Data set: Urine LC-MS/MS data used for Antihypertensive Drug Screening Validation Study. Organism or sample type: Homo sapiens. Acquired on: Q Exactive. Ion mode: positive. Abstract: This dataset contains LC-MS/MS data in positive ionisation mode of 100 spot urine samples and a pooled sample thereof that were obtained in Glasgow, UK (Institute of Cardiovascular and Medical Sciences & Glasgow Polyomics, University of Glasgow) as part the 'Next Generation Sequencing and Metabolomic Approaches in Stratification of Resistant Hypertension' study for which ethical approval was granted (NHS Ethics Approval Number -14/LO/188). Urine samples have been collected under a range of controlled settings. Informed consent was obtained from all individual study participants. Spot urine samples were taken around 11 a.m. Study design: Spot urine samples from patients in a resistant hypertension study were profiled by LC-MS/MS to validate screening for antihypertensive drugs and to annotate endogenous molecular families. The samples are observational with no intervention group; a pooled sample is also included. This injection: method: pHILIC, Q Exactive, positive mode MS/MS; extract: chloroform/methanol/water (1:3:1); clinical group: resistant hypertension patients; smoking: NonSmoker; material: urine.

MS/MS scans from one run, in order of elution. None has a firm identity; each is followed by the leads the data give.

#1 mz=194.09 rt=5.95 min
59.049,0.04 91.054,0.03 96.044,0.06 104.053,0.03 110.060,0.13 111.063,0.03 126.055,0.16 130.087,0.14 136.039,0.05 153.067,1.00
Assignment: Low-mass fragments fit 130.087 C6H12NO2+, 126.055 C6H8NO2+, 110.060 C6H8NO+, 96.044 C5H6NO+.

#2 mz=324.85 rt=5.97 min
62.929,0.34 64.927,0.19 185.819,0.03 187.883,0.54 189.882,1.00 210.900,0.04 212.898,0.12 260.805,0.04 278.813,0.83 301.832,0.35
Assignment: Reads as inorganic or metal-containing ion. (p = 0.80)

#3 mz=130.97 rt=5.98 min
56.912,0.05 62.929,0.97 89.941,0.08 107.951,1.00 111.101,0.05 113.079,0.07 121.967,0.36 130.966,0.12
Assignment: Reads as inorganic or metal-containing ion. (p = 0.80)

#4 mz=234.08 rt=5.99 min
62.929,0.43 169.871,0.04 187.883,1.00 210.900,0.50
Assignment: Reads as inorganic or metal-containing ion. (p = 0.80)

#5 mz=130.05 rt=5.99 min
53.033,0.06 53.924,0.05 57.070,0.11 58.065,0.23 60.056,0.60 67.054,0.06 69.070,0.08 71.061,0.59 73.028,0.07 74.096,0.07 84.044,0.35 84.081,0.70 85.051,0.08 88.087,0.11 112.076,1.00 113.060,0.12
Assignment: Low-mass fragments fit 84.044 C4H6NO+, 73.028 C3H5O2+, 67.054 C5H7+, 58.065 C3H8N+. Commonly read as 84.044 (glutamate or glutamine fragment), though other structures fit.

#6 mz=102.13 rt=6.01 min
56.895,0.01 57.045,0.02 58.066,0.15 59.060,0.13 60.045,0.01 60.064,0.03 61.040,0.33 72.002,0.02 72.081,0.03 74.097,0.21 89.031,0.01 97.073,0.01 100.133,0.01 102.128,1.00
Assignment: Low-mass fragments fit 58.066 C3H8N+.

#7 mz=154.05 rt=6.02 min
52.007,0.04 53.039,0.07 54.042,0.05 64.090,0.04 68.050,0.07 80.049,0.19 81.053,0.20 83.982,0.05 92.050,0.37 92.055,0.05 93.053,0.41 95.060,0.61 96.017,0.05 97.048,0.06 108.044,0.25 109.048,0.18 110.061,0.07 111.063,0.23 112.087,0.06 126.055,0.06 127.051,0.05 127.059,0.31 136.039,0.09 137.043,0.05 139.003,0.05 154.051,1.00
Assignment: Low-mass fragments fit 126.055 C6H8NO2+, 108.044 C6H6NO+, 92.050 C6H6N+, 80.049 C5H6N+, 68.050 C4H6N+, 53.039 C4H5+.

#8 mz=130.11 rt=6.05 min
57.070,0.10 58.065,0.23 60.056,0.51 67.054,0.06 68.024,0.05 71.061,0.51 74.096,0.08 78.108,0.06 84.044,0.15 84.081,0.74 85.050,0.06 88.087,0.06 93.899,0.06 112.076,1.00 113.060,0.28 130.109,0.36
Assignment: Low-mass fragments fit 88.087 C3H10N3+, 84.081 C5H10N+, 74.096 C4H12N+, 71.061 C3H7N2+, 58.065 C3H8N+, 57.070 C4H9+. Commonly read as 84.081 (lysine or pipecolate immonium), though other structures fit.

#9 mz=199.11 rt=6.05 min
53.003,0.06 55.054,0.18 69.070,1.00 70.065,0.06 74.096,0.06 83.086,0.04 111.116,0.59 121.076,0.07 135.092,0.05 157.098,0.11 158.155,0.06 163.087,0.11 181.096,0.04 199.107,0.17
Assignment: Low-mass fragments fit 111.116 C8H15+, 74.096 C4H12N+, 69.070 C5H9+, 55.054 C4H7+.

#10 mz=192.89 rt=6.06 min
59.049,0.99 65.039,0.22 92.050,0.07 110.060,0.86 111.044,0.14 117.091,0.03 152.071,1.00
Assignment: Not annotated.

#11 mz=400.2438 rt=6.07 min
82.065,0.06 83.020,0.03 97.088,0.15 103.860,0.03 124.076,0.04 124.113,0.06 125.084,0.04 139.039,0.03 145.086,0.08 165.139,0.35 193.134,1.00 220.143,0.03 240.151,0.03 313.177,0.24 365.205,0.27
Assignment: Low-mass fragments fit 165.139 C10H17N2+, 145.086 C7H13O3+, 82.065 C5H8N+.

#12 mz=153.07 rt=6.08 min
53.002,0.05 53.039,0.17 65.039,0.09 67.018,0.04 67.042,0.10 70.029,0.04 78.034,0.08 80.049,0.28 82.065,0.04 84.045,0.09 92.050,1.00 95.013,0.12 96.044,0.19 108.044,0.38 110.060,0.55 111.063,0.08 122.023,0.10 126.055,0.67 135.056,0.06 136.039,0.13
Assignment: No annotation.

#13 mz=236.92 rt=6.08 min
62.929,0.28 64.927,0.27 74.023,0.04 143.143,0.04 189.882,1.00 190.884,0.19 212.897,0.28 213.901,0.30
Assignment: Reads as inorganic or metal-containing ion. (p = 0.80)

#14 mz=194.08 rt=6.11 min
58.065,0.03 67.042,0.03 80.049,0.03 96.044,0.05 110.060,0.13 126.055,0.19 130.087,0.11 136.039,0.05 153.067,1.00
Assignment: Low-mass fragments fit 130.087 C6H12NO2+, 126.055 C6H8NO2+, 110.060 C6H8NO+.

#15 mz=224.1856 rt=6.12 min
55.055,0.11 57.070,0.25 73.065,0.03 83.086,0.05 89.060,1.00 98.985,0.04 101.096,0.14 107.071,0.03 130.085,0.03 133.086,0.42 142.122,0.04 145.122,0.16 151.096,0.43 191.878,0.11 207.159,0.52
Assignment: Unassigned.

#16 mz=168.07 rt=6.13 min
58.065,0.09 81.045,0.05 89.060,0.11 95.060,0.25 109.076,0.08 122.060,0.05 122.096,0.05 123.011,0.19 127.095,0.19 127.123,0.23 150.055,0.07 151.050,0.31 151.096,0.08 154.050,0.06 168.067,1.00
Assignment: Low-mass fragments fit 109.076 C6H9N2+, 95.060 C5H7N2+, 89.060 C4H9O2+, 58.065 C3H8N+. Commonly read as 89.060 (polyethylene glycol unit), though other structures fit.
